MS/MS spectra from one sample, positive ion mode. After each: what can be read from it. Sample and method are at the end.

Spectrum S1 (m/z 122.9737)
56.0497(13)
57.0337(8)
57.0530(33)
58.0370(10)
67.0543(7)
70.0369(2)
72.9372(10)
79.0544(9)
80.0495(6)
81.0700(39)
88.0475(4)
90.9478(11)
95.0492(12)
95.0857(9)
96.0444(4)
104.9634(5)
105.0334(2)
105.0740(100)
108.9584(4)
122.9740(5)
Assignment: Precursor loses CH4O to 90.9478. No formula scored well. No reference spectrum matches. Elutes at 7.6 min.

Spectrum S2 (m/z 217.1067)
55.0545(4)
83.0491(5) "C5H7O+"
83.0855(4) "C6H11+"
85.0649(4)
89.0233(2)
89.0597(13) "C4H9O2+"
101.0597(7) "C5H9O2+"
111.0441(37) "C6H7O2+"
111.0802(2)
127.0754(3)
129.0547(15) "C6H9O3+ (C4H8O2 lost)"
155.0703(100) "C8H11O3+ (C2H6O2 lost)"
173.0809(74) "C8H13O4+ (C2H4O lost)"
189.0871(3)
199.0966(8) "C10H15O4+ (H2O lost)"
217.1064(99) "precursor"
Assignment: [M+H]+ of C10H16O5; a weak lead is Lactone G (AA-DEG), O=C1CCCCC(=O)OCCOCCO1 or something close to it. Elutes at 7.6 min.
Structure candidates for C10H16O5 [M+H]+, most likely first: Lactone G (AA-DEG), O=C1CCCCC(=O)OCCOCCO1, p=0.47; other, p=0.53

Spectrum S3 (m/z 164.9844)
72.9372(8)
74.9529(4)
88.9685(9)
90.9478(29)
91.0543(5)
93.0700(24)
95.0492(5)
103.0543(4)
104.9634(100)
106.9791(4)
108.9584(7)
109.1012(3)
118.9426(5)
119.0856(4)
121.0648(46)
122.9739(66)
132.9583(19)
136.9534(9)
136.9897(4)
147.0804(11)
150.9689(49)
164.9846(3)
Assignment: Likely iron adduct ion: FeC3H9O4+. Elutes at 7.6 min.

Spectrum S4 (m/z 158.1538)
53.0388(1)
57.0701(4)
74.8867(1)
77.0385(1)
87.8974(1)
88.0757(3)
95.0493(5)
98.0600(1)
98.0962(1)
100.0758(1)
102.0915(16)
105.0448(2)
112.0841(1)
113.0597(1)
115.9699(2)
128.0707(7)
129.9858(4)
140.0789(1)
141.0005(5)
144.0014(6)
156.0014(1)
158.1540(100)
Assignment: Best ion formula, uncertain: C9H20NO+. Elutes at 7.6 min.

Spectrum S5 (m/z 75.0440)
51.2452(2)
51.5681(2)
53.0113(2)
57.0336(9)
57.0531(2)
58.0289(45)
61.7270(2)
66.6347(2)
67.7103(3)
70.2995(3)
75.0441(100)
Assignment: Ion C3H7O2+, likely [M+H]+ of C3H6O2; structure open. Elutes at 7.7 min.

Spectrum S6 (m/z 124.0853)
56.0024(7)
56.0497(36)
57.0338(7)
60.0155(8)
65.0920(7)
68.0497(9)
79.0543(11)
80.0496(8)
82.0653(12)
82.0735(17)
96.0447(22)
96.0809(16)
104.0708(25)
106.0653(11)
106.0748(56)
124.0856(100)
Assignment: Precursor loses H2O to 106.0748. Fragments with one fitting formula: 96.0809 C6H10N+, 82.0653 C5H8N+, 80.0496 C5H6N+, 79.0543 C6H7+, 68.0497 C4H6N+, 56.0497 C3H6N+. No formula scored well. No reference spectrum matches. Elutes at 7.7 min.

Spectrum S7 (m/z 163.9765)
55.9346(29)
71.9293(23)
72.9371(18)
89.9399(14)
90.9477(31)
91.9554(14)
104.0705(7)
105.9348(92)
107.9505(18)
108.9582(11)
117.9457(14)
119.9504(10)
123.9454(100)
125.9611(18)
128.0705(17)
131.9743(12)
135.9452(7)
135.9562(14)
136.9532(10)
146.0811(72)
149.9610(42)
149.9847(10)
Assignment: Reads as inorganic or metal-containing ion. Elutes at 7.7 min.

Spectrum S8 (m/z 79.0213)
61.0108(19) "C2H5S+ (H2O lost)"
62.0186(5)
62.9901(2)
63.9979(55)
79.0212(100) "precursor"
Assignment: Dimethyl sulfoxide, C[S+](C)[O-]; C2H6OS, [M+H]+. No standard was run. Elutes at 7.7 min.
Structure candidates for C2H6OS [M+H]+, most likely first: Dimethyl sulfoxide, C[S+](C)[O-], p=0.90; other, p=0.10

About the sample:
Mass spectrometer: Q Exactive HF
Study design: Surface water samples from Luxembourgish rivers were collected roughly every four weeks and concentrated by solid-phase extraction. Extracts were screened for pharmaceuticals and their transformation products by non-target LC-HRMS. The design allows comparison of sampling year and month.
Setting: river, Luxembourg monitoring
Method: LC-HRMS Q Exactive HF, positive mode
Material: river surface water
Extract: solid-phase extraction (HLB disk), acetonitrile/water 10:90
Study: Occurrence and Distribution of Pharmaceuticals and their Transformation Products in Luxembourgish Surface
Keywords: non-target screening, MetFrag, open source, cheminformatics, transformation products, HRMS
